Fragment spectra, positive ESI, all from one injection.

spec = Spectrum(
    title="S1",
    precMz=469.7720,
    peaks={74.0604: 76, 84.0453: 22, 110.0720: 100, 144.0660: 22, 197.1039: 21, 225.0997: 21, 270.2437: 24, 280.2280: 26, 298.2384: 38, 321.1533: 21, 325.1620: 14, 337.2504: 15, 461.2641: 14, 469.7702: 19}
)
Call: By mass alone: 144.0660 C6H10NO3+, 84.0453 C4H6NO+, 74.0604 C3H8NO+. Often a marker: 84.0453 (glutamate or glutamine fragment); isomers are possible. RT = 539 s

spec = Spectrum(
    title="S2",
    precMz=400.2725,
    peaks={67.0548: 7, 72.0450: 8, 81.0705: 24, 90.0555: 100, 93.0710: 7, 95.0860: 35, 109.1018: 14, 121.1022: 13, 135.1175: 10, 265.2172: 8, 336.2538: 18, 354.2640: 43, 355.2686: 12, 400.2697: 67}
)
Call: Ion C21H38NO6+, likely [M+H]+ of C21H37NO6; structure open. RT = 550 s.
Peak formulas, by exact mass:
67.0548 C5H7+
72.0450 C3H6NO+
81.0705 C6H9+
90.0555 C3H8NO2+
93.0710 C7H9+
95.0860 C7H11+
109.1018 C8H13+
121.1022 C9H13+
135.1175 C10H15+
265.2172 C17H29O2+ loss of C4H9NO4
336.2538 C20H34NO3+ loss of CH2O2 + H2O
354.2640 C20H36NO4+ loss of CH2O2
400.2697 C21H38NO6+ precursor

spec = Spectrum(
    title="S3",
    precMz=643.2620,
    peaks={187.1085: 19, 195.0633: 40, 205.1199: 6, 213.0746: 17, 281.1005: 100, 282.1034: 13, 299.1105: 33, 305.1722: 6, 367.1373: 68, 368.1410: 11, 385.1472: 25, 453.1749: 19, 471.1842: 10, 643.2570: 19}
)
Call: Likely CC(O)CC(=O)OC(C)CC(=O)OC(C)CC(=O)OC(C)CC(=O)OC(C)CC(=O)OC(C)CC(=O)OC(C)CC(=O)O (C28H44O15, [M+Na]+). Class: Carboxylic acids and derivatives. RT = 553 s.
Structure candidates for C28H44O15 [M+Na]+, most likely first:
CC(O)CC(=O)OC(C)CC(=O)OC(C)CC(=O)OC(C)CC(=O)OC(C)CC(=O)OC(C)CC(=O)OC(C)CC(=O)O: 79%
something else: 21%
Peak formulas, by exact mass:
195.0633 C8H12NaO4+
205.1199 C11H18NaO2+
213.0746 C8H14NaO5+
281.1005 C12H18NaO6+
299.1105 C12H20NaO7+
305.1722 C16H26NaO4+
367.1373 C16H24NaO8+
385.1472 C16H26NaO9+
471.1842 C20H32NaO11+ loss of C8H12O4
643.2570 C28H44NaO15+ precursor

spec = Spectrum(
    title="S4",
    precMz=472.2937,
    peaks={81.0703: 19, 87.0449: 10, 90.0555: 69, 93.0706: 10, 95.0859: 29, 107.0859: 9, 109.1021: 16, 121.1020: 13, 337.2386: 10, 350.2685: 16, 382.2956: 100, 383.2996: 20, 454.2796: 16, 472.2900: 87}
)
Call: Ion C24H42NO8+, likely [M+H]+ of C24H41NO8; structure open. Class: Carboxylic acids and derivatives. RT = 558 s.
Peak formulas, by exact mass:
81.0703 C6H9+
87.0449 C4H7O2+
90.0555 C3H8NO2+
93.0706 C7H9+
95.0859 C7H11+
107.0859 C8H11+
109.1021 C8H13+
121.1020 C9H13+
337.2386 C20H33O4+ loss of C4H9NO4
350.2685 C21H36NO3+ loss of C3H6O5
382.2956 C22H40NO4+ loss of C2H2O4
454.2796 C24H40NO7+ loss of H2O
472.2900 C24H42NO8+ precursor

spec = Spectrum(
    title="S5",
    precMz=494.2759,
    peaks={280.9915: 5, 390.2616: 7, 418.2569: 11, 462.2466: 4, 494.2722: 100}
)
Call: Ion C24H41NNaO8+, likely [M+Na]+ of C24H41NO8; structure open. RT = 558 s.
Peak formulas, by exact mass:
390.2616 C21H37NNaO4+ loss of C3H4O4
418.2569 C22H37NNaO5+ loss of C2H4O3
462.2466 C23H37NNaO7+ loss of CH4O
494.2722 C24H41NNaO8+ precursor

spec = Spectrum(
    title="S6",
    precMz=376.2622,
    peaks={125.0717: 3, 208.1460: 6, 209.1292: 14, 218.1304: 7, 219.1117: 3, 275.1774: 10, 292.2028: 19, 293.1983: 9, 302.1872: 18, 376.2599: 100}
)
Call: Tentatively CC(C)(C)C(=O)Nc1cc(NC(=O)C(C)(C)C)cc(NC(=O)C(C)(C)C)c1 (C21H33N3O3, [M+H]+). Class: Benzene and substituted derivatives. RT = 567 s.
Structure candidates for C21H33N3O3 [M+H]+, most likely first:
CC(C)(C)C(=O)Nc1cc(NC(=O)C(C)(C)C)cc(NC(=O)C(C)(C)C)c1: 68%
something else: 32%
Peak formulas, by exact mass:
125.0717 C6H9N2O+
208.1460 C13H20O2+•
209.1292 C11H17N2O2+ loss of C10H17NO
218.1304 C14H18O2+•
292.2028 C16H26N3O2+ loss of C5H8O
293.1983 C17H27NO3+•
302.1872 C17H24N3O2+ loss of C4H10O
376.2599 C21H34N3O3+ precursor

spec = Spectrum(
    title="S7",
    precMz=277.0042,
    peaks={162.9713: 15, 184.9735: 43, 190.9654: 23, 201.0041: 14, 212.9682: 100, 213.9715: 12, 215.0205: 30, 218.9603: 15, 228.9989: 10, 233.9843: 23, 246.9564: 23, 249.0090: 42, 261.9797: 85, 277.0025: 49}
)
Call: Likely inorganic or metal-containing ion. RT = 573 s

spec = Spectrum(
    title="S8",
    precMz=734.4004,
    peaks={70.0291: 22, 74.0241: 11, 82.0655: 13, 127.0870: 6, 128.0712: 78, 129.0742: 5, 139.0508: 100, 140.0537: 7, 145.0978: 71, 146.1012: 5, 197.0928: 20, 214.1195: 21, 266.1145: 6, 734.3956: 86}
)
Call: By mass alone: 145.0978 C6H13N2O2+, 139.0508 C6H7N2O2+, 128.0712 C6H10NO2+, 127.0870 C6H11N2O+, 82.0655 C5H8N+, 74.0241 C2H4NO2+, 70.0291 C3H4NO+. RT = 577 s

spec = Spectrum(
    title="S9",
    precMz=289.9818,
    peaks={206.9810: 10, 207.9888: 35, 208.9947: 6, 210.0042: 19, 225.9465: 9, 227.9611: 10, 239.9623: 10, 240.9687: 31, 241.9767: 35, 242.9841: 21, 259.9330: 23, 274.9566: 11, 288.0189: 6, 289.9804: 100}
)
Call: Likely inorganic or metal-containing ion. RT = 597 s

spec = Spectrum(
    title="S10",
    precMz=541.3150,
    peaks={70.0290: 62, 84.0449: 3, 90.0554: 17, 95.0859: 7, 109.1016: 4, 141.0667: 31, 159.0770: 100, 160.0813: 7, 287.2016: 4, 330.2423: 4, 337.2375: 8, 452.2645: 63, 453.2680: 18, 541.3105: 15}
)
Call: Ion formula probably C27H45N2O9+. RT = 606 s.
Peak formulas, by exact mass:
70.0290 C3H4NO+
90.0554 C3H8NO2+
95.0859 C7H11+
141.0667 C6H9N2O2+
159.0770 C6H11N2O3+
330.2423 C21H32NO2+
337.2375 C20H33O4+
452.2645 C24H38NO7+ loss of C3H7NO2
541.3105 C27H45N2O9+ precursor

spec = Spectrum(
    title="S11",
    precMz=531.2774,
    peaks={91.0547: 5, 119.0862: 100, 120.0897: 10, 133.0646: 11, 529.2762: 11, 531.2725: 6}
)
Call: By mass alone: 119.0862 C9H11+. Ranked ion formulas (unconfirmed): C34H35N4O2+ (85% of fragment height). RT = 612 s

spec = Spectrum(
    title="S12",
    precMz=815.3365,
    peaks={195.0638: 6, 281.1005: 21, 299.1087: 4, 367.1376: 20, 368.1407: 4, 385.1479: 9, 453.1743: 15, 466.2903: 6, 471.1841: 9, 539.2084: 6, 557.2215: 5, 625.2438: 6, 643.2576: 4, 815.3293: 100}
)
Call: Likely CC(O)CC(=O)OC(C)CC(=O)OC(C)CC(=O)OC(C)CC(=O)OC(C)CC(=O)OC(C)CC(=O)OC(C)CC(=O)OC(C)CC(=O)OC(C)CC(=O)O (C36H56O19, [M+Na]+). Class: Carboxylic acids and derivatives. RT = 628 s.
Structure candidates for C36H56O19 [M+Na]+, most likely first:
CC(O)CC(=O)OC(C)CC(=O)OC(C)CC(=O)OC(C)CC(=O)OC(C)CC(=O)OC(C)CC(=O)OC(C)CC(=O)OC(C)CC(=O)OC(C)CC(=O)O: 79%
something else: 21%
Peak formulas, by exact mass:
195.0638 C8H12NaO4+
281.1005 C12H18NaO6+
299.1087 C21H15O2+
367.1376 C16H24NaO8+
385.1479 C16H26NaO9+
471.1841 C20H32NaO11+
539.2084 C24H36NaO12+
643.2576 C28H44NaO15+ loss of C8H12O4
815.3293 C36H56NaO19+ precursor

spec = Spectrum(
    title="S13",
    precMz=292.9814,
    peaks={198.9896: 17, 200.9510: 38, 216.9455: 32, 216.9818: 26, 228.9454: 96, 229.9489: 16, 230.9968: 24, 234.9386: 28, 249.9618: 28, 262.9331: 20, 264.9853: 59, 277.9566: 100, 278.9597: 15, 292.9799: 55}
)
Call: Likely inorganic or metal-containing ion. RT = 638 s

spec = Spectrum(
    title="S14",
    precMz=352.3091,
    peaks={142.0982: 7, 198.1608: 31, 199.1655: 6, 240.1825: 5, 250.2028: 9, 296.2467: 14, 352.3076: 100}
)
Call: Tentatively 4,6-bis(dibutylamino)-1H-1,3,5-triazin-2-one, CCCCN(CCCC)c1nc(N(CCCC)CCCC)[nH]c(=O)n1 (C19H37N5O, [M+H]+). RT = 645 s.
Structure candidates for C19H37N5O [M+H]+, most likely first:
4,6-bis(dibutylamino)-1H-1,3,5-triazin-2-one, CCCCN(CCCC)c1nc(N(CCCC)CCCC)[nH]c(=O)n1: 55%
something else: 45%
Peak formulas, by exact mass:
142.0982 C6H12N3O+
198.1608 C10H20N3O+ loss of C9H18N2
240.1825 C11H22N5O+ loss of C8H16
250.2028 C13H24N5+ loss of C6H14O
352.3076 C19H38N5O+ precursor

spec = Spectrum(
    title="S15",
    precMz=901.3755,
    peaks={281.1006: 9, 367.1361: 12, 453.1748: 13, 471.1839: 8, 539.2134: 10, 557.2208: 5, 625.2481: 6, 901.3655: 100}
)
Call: Tentatively CC(O)CC(=O)OC(C)CC(=O)OC(C)CC(=O)OC(C)CC(=O)OC(C)CC(=O)OC(C)CC(=O)OC(C)CC(=O)OC(C)CC(=O)OC(C)CC(=O)OC(C)CC(=O)O (C40H62O21, [M+Na]+). Class: Carboxylic acids and derivatives. A better scan would help confirm this. RT = 660 s.
Structure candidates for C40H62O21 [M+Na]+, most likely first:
CC(O)CC(=O)OC(C)CC(=O)OC(C)CC(=O)OC(C)CC(=O)OC(C)CC(=O)OC(C)CC(=O)OC(C)CC(=O)OC(C)CC(=O)OC(C)CC(=O)OC(C)CC(=O)O: 65%
something else: 35%
Peak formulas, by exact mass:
281.1006 C12H18NaO6+
367.1361 C16H24NaO8+
471.1839 C20H32NaO11+
557.2208 C24H38NaO13+
901.3655 C40H62NaO21+ precursor

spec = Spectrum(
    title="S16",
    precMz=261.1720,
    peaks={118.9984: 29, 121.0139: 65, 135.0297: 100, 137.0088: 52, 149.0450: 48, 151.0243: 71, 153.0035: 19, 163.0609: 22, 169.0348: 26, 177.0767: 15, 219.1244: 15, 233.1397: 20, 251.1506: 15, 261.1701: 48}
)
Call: Mass differences fit C2H4 to 233.1397, C3H6 to 219.1244. RT = 725 s

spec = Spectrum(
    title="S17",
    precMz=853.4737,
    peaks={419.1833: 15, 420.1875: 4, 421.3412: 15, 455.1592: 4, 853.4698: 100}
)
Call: Ion formula probably C46H70NaO13+. Another ion of the same compound would help confirm this. RT = 739 s

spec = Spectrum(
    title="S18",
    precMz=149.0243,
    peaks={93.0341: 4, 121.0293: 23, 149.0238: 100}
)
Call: The ion is C8H5O3+. RT = 760 s.
Peak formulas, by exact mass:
93.0341 C6H5O+ loss of C2O2
121.0293 C7H5O2+ loss of CO
149.0238 C8H5O3+ precursor

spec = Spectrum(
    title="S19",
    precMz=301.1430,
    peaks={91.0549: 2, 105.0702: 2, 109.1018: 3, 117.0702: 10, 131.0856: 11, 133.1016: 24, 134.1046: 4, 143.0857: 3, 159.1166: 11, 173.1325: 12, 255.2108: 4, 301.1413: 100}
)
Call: Ion C16H22NaO4+, likely [M+Na]+ of C16H22O4; structure open. RT = 775 s.
Peak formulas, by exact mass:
91.0549 C7H7+
105.0702 C8H9+ loss of C8H13NaO4
109.1018 C8H13+ loss of C8H9NaO4
117.0702 C9H9+ loss of C7H13NaO4
131.0856 C10H11+ loss of C6H11NaO4
133.1016 C10H13+ loss of C6H9NaO4
143.0857 C11H11+ loss of C5H11NaO4
159.1166 C12H15+ loss of C4H7NaO4
173.1325 C13H17+ loss of C3H5NaO4
301.1413 C16H22NaO4+ precursor

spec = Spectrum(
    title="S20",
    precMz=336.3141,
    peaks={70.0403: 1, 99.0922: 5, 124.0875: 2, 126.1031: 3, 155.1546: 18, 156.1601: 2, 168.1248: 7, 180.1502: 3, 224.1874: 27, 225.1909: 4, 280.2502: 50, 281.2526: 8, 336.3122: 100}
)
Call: Tentatively 2-N,2-N,4-N,4-N-tetrabutyl-1,3,5-triazine-2,4-diamine, CCCCN(CCCC)c1ncnc(N(CCCC)CCCC)n1 (C19H37N5, [M+H]+). RT = 804 s.
Structure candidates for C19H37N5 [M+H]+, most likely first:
2-N,2-N,4-N,4-N-tetrabutyl-1,3,5-triazine-2,4-diamine, CCCCN(CCCC)c1ncnc(N(CCCC)CCCC)n1: 60%
CC(C)CN(CC(C)C)c1ncnc(N(CC(C)C)CC(C)C)n1 (in silico): 3%
something else: 37%
Peak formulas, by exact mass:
99.0922 C5H11N2+
126.1031 C6H12N3+
155.1546 C9H19N2+ loss of C10H19N3
168.1248 C7H14N5+ loss of C12H24
180.1502 C10H18N3+ loss of C9H20N2
224.1874 C11H22N5+ loss of C8H16
280.2502 C15H30N5+ loss of C4H8
336.3122 C19H38N5+ precursor

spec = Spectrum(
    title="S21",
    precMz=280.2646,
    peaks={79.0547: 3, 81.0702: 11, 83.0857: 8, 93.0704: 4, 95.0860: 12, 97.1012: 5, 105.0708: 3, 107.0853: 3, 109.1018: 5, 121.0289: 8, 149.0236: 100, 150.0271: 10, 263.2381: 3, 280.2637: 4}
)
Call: Ion formula probably C18H34NO+. Much of the strong signal is not assigned to this ion. RT = 823 s

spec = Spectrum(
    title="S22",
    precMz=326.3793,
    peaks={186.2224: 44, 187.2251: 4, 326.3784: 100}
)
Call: Likely Didecyl-dimethylammonium, CCCCCCCCCC[N+](C)(C)CCCCCCCCCC or a close isomer (C22H48N, [M]+). Class: Organonitrogen compounds. A better scan would help confirm this. RT = 842 s.
Structure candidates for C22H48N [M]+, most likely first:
Didecyl-dimethylammonium, CCCCCCCCCC[N+](C)(C)CCCCCCCCCC: 89%
something else: 11%
Peak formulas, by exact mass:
186.2224 C12H28N+ loss of C10H20
326.3784 C22H48N+ precursor

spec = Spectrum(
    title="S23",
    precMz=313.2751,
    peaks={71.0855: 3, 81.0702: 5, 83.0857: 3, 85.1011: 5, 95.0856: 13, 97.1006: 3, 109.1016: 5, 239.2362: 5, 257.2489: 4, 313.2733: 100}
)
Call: Probably MG 16:0, C19H38O4, as [M+H-H2O]+. RT = 863 s.
Peak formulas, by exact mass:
71.0855 C5H11+
81.0702 C6H9+
83.0857 C6H11+
85.1011 C6H13+
95.0856 C7H11+
97.1006 C7H13+
109.1016 C8H13+
257.2489 C16H33O2+ loss of C3H4O
313.2733 C19H37O3+ precursor

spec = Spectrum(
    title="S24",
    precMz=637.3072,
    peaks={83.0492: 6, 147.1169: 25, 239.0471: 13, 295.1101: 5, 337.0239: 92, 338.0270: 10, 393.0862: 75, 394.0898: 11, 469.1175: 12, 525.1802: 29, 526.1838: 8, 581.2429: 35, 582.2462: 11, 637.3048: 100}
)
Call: Ion formula probably C33H51O8P2+. RT = 939 s.
Peak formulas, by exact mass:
83.0492 C5H7O+
147.1169 C11H15+
239.0471 C11H12O4P+
295.1101 C15H20O4P+
337.0239 C11H15O8P2+
393.0862 C15H23O8P2+
469.1175 C21H27O8P2+ loss of C12H24
525.1802 C25H35O8P2+ loss of C8H16
581.2429 C29H43O8P2+ loss of C4H8
637.3048 C33H51O8P2+ precursor

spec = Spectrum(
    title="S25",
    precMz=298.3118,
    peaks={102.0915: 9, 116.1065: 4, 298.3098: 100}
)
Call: Ion C19H40NO+, likely [M+H]+ of C19H39NO; structure open. Class: Fatty Acyls. RT = 996 s.
Peak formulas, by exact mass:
102.0915 C5H12NO+ loss of C14H28
116.1065 C6H14NO+ loss of C13H26
298.3098 C19H40NO+ precursor

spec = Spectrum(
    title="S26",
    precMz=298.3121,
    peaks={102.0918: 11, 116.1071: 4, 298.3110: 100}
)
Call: Ion C19H40NO+, likely [M+H]+ of C19H39NO; structure open. Class: Fatty Acyls. RT = 997 s.
Peak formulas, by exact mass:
102.0918 C5H12NO+ loss of C14H28
116.1071 C6H14NO+ loss of C13H26
298.3110 C19H40NO+ precursor

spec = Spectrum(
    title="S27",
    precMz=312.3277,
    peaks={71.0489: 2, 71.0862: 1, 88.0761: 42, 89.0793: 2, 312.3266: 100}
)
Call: Ion C20H42NO+, likely [M+H]+ of C20H41NO; structure open. RT = 1018 s.
Structure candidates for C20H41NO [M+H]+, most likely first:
4-hexadecylmorpholine, CCCCCCCCCCCCCCCCN1CCOCC1: 12%
something else: 88%
Peak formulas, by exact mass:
71.0489 C4H7O+
88.0761 C4H10NO+
312.3266 C20H42NO+ precursor

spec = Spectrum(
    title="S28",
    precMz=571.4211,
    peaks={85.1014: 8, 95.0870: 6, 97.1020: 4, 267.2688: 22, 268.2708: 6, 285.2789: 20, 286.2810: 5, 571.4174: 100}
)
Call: By mass alone: 97.1020 C7H13+, 85.1014 C6H13+. Ranked ion formulas (unconfirmed): C32H59O8+ (66% of fragment height). RT = 1034 s

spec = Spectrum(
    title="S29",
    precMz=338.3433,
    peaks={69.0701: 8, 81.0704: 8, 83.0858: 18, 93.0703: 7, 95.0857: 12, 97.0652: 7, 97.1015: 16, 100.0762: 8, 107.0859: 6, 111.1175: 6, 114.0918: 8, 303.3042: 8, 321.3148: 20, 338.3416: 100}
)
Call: Ion C22H44NO+, likely [M+H]+ of C22H43NO; structure open. Class: Fatty Acyls. RT = 1064 s.
Peak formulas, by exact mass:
69.0701 C5H9+
81.0704 C6H9+
83.0858 C6H11+
93.0703 C7H9+
95.0857 C7H11+
97.0652 C6H9O+
97.1015 C7H13+
100.0762 C5H10NO+
107.0859 C8H11+
111.1175 C8H15+
114.0918 C6H12NO+
303.3042 C22H39+ loss of H2O + NH3
321.3148 C22H41O+ loss of NH3
338.3416 C22H44NO+ precursor

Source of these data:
Sample origin: Burkholderia cenocepacia
Mass spectrometer: impact II
Preparation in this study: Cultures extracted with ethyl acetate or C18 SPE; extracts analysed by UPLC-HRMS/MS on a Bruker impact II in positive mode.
Method: positive mode, impact II
Strain: J2315
Genotype: wild type
Medium: synthetic CF sputum medium (SCFM2)
Data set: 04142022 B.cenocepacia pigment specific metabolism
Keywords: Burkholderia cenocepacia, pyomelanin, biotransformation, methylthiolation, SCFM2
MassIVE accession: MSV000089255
